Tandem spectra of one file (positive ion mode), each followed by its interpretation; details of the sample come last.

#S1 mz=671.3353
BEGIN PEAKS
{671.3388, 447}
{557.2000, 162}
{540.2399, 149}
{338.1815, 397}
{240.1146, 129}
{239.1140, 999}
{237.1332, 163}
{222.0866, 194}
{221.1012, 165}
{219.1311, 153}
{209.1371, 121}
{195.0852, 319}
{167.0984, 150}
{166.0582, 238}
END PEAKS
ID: Formula: undetermined. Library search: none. RT = 118 s

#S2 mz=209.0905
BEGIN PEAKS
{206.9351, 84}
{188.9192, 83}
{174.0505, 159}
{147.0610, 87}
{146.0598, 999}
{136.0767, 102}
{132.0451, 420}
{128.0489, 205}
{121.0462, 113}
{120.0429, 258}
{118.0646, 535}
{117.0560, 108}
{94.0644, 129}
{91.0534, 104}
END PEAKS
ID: By mass alone: 118.0646 C8H8N+, 94.0644 C6H8N+, 91.0534 C7H7+. Formula: undetermined. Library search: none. RT = 31 s

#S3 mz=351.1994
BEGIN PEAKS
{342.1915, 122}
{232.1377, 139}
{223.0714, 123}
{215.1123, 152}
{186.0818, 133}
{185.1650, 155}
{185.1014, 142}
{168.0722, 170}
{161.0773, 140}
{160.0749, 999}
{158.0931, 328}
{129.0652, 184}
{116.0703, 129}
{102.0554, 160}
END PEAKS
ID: By mass alone: 129.0652 C5H9N2O2+, 116.0703 C5H10NO2+. Formula: undetermined. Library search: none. RT = 27 s

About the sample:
Source: Mus musculus
Instrument: impact
Material: caecum tissue
Method: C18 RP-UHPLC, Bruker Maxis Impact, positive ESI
Extract: methanol-water (1:1)
Health: colorectal cancer
Title: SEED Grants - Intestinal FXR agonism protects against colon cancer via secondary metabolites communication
